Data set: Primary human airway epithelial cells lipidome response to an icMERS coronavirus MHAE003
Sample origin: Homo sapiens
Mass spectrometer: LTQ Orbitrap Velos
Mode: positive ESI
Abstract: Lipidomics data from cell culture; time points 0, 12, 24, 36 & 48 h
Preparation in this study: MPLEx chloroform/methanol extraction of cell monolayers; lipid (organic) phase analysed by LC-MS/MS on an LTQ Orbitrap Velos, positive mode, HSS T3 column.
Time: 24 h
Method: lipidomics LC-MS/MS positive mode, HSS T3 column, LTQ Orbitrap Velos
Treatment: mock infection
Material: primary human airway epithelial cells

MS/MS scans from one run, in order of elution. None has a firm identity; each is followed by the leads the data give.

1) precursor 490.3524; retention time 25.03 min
(195.1378,100.0)[C12H19O2+] (378.2985,70.5)[C23H40NO3+] (318.3153,56.8)[C22H40N+] (336.3246,35.4)[C22H42NO+] (308.1974,19.7)[C18H28O4+•] (109.1013,16.1)[C8H13+] (406.3035,12.4) (206.0635,12.3) (445.3775,11.1) (105.0697,10.6)[C8H9+]
Annotation?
Best ion formula, uncertain: C29H48NO5+. Confidence 0.64.

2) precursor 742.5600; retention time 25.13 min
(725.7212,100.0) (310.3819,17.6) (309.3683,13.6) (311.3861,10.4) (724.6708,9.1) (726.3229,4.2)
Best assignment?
Best ion formula, uncertain: C38H78NO12+. The selected precursor is its M+2 isotope peak.

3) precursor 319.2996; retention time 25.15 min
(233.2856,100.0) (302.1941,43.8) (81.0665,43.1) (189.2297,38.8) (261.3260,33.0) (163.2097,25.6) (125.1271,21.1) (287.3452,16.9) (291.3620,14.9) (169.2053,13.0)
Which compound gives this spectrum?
Composition C22H39O+; not identified further. This scan alone may not settle the call. Some main peaks are unassigned, so the spectrum may be mixed.

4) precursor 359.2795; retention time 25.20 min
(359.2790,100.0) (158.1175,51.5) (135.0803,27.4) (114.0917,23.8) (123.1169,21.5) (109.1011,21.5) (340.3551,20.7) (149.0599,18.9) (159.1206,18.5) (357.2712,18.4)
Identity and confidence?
Best ion formula, uncertain: C20H39O5+. Another ion of the same compound would help confirm this.

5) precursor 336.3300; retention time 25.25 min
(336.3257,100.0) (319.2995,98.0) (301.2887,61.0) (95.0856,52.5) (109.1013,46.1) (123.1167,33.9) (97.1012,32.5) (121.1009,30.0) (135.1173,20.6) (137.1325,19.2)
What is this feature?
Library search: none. No confident formula. Small ions: 135.1173 C10H15+, 123.1167 C9H15+, 121.1009 C9H13+, 109.1013 C8H13+, 97.1012 C7H13+, 95.0856 C7H11+.

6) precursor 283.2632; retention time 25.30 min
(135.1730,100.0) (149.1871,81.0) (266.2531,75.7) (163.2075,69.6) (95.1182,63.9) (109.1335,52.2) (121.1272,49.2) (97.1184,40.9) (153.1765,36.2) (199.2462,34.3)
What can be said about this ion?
Best ion formula, uncertain: C18H35O2+. Some main peaks are unassigned, so the spectrum may be mixed.

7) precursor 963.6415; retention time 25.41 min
(341.3048,100.0)[C21H41O3+] (297.2789,20.5)[C19H37O2+] (103.0390,13.0)[C4H7O3+] (298.2825,7.5) (421.2708,6.7) (310.3089,6.6)[C20H40NO+] (464.3118,5.6)[C23H47NO6P+] (309.2756,4.0) (482.3267,4.0) (155.0111,3.4)
Annotation?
Tentatively the lipid LPE 18:0 (C23H48NO7P, [2M+H]+). Another ion of the same compound would help confirm this. Confidence 0.62.

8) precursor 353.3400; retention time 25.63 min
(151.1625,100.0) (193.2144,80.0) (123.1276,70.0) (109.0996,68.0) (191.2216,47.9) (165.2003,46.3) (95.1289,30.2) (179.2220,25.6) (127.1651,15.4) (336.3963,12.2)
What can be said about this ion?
Composition C23H45O2+; not identified further. This scan alone may not settle the call. Some main peaks are unassigned, so the spectrum may be mixed.

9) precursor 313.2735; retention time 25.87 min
(313.2737,100.0)[C19H37O3+ precursor] (95.0857,36.7)[C7H11+] (109.1013,22.5)[C8H13+] (257.2474,19.7)[C16H33O2+ (C3H4O lost)] (97.1013,12.5)[C7H13+] (123.1169,10.3)[C9H15+] (239.2369,5.3)[C16H31O+ (C3H6O2 lost)] (103.0754,5.2)[C5H11O2+] (137.1324,4.3)[C10H17+] (111.1169,3.6)[C8H15+]
Identity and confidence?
Likely the lipid MG 16:0 (C19H38O4, [M+H-H2O]+). Confidence 0.73.

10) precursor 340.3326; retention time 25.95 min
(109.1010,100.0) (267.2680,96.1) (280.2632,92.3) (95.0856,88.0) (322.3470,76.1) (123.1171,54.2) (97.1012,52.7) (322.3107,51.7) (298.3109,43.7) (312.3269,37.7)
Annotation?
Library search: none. Ranked ion formulas (unconfirmed): C20H42N3O+ (score 0.10, explains 70%). Small ions: 123.1171 C9H15+, 109.1010 C8H13+, 97.1012 C7H13+, 95.0856 C7H11+.

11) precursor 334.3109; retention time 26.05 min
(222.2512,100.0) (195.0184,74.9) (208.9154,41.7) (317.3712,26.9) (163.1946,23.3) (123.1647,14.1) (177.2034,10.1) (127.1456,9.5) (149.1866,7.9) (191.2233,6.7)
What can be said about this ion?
Composition C22H40NO+; not identified further. This scan alone may not settle the call. Some main peaks are unassigned, so the spectrum may be mixed.

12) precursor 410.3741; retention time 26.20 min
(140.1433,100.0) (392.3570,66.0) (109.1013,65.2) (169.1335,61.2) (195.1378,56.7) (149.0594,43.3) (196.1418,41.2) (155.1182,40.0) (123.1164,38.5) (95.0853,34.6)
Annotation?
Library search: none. No confident formula. Small ions: 140.1433 C9H18N+, 123.1164 C9H15+, 109.1013 C8H13+, 95.0853 C7H11+.

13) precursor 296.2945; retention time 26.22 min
(296.2950,100.0)[C19H38NO+ precursor] (97.1013,22.7)[C7H13+] (111.1169,17.5)[C8H15+] (170.1537,7.9)[C10H20NO+] (184.1695,7.7)[C11H22NO+] (198.1848,6.9)[C12H24NO+ (C7H14 lost)] (125.1324,6.0)[C9H17+] (142.1230,5.8)[C8H16NO+] (226.2164,5.3)[C14H28NO+ (C5H10 lost)] (240.2317,5.0)[C15H30NO+ (C4H8 lost)]
Best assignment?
C19H38NO+; most likely C19H37NO as [M+H]+. No structure assigned. Confidence 0.95.

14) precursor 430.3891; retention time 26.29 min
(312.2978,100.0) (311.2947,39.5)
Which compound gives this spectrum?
Best ion formula, uncertain: C25H52NO4+. This scan alone may not settle the call. Some main peaks are unassigned, so the spectrum may be mixed.

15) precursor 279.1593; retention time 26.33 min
(149.0234,100.0)[C8H5O3+] (123.1171,3.6) (109.1013,3.4) (111.0807,3.0) (95.0856,3.0) (261.2580,3.0) (121.1010,2.7) (97.1013,2.6) (124.1121,2.6) (135.1176,2.5)
What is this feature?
[M+H]+ of C16H22O4; a weak lead is Dibutyl phthalate, CCCCOC(=O)c1ccccc1C(=O)OCCCC or something close to it. Likely class: Benzene and substituted derivatives. Confidence 0.50.
Possible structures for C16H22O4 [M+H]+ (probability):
- Dibutyl phthalate, CCCCOC(=O)c1ccccc1C(=O)OCCCC, p=0.50
- Diisobutyl phthalate, CC(C)COC(=O)c1ccccc1C(=O)OCC(C)C, p=0.07
- MEHP, CCCCC(CC)COC(=O)c1ccccc1C(=O)O, p=0.05
- not listed, p=0.38

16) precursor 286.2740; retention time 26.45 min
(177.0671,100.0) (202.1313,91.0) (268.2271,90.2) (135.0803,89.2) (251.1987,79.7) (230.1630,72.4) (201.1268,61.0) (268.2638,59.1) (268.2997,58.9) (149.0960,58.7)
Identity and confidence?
Best ion formula, uncertain: C17H36NO2+.

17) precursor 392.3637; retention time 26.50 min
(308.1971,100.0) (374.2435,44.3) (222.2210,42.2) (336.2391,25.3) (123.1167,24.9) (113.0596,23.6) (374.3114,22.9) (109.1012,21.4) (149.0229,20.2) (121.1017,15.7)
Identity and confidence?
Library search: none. No confident formula. Small ions: 123.1167 C9H15+, 121.1017 C9H13+, 109.1012 C8H13+.

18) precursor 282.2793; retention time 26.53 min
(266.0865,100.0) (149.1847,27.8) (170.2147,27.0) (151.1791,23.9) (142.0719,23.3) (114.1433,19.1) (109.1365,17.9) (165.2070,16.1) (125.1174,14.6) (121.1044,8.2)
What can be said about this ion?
Best ion formula, uncertain: C18H36NO+. Some main peaks are unassigned, so the spectrum may be mixed.

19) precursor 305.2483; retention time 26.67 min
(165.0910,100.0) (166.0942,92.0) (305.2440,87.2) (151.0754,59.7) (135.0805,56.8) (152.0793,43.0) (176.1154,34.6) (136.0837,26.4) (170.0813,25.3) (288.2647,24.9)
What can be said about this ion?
Composition C20H33O2+; not identified further.

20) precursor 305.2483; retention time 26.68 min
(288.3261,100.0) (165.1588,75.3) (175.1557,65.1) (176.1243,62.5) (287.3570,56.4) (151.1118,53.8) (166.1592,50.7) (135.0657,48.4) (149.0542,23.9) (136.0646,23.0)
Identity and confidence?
Composition C20H33O2+; not identified further. This scan alone may not settle the call. Some main peaks are unassigned, so the spectrum may be mixed.

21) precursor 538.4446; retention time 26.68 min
(538.4434,100.0)[C30H61NNaO5+ precursor] (491.4427,28.1) (426.3186,27.1)[C22H45NNaO5+] (314.1934,11.9)[C14H29NNaO5+] (417.3699,11.1) (379.3176,7.3)[C22H44NaO3+] (305.2447,7.1)[C18H34NaO2+] (520.4330,6.3)[C30H59NNaO4+ (H2O lost)] (351.3231,6.1)[C21H44NaO2+] (377.3384,5.9)[C23H46NaO2+]
Identity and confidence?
Best ion formula, uncertain: C30H61NNaO5+. Confidence 0.63.

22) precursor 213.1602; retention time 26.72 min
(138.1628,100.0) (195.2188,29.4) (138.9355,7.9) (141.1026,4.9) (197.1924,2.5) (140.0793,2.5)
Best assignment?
Composition C11H21N2O2+; not identified further. This scan alone may not settle the call. Some main peaks are unassigned, so the spectrum may be mixed.

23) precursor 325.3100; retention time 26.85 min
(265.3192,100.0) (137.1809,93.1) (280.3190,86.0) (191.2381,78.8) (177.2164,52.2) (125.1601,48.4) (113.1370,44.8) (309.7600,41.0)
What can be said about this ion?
Composition C21H41O2+; not identified further. This scan alone may not settle the call.

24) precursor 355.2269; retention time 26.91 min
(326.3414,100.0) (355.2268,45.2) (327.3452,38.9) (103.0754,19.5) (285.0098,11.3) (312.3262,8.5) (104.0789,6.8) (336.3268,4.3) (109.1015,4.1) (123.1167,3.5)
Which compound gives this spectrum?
Best ion formula, uncertain: C23H31O3+. This scan alone may not settle the call.

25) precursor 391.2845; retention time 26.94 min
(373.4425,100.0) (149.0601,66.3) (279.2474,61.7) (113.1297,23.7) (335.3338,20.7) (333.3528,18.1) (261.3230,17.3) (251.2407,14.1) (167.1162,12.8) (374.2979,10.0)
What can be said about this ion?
Composition C24H39O4+; not identified further. This scan alone may not settle the call. Some main peaks are unassigned, so the spectrum may be mixed.

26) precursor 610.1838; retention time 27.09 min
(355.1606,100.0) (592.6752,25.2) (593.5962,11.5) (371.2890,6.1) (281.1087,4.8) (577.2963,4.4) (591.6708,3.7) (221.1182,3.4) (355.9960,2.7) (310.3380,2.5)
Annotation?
Reads as siloxane background ion. This scan alone may not settle the call. Confidence 0.93.

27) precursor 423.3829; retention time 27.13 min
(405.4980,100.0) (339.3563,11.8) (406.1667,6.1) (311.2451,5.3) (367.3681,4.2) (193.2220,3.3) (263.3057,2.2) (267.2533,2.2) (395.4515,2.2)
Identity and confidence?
Composition C27H51O3+; not identified further. This scan alone may not settle the call. Some main peaks are unassigned, so the spectrum may be mixed.

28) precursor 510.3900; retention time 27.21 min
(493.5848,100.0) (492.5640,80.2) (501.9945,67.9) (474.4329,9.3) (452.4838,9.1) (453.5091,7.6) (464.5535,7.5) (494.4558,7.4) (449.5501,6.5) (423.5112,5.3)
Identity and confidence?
Best ion formula, uncertain: C26H57NO6P+. Some main peaks are unassigned, so the spectrum may be mixed.

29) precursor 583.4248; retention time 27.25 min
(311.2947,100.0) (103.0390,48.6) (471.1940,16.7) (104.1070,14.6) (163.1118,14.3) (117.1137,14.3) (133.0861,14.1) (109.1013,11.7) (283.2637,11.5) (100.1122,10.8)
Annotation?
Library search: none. No confident formula. Small ions: 117.1137 C4H13N4+, 109.1013 C8H13+, 104.1070 C5H14NO+, 103.0390 C4H7O3+, 100.1122 C6H14N+.

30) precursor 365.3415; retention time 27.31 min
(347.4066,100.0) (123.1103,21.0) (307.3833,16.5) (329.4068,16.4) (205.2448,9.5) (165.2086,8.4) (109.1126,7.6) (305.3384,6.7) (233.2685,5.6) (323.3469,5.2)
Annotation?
Composition C24H45O2+; not identified further. This scan alone may not settle the call. Some main peaks are unassigned, so the spectrum may be mixed.

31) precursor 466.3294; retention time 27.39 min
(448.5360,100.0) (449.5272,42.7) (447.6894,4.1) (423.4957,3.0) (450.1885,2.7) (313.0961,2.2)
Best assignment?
Composition C23H49NO6P+; not identified further. This scan alone may not settle the call. Some main peaks are unassigned, so the spectrum may be mixed.

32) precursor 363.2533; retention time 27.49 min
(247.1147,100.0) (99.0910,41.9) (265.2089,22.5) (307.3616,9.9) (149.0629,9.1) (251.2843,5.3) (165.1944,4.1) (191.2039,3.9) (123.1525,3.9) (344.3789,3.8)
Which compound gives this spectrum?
Composition C22H35O4+; not identified further. This scan alone may not settle the call. Some main peaks are unassigned, so the spectrum may be mixed.

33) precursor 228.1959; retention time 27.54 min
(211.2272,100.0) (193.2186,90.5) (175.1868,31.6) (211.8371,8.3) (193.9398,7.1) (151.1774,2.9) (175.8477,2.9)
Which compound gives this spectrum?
Composition C13H26NO2+; not identified further. This scan alone may not settle the call. Some main peaks are unassigned, so the spectrum may be mixed.

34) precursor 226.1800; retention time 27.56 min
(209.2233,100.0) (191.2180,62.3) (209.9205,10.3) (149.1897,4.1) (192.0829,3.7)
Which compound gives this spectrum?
Best ion formula, uncertain: C13H24NO2+. Some main peaks are unassigned, so the spectrum may be mixed.
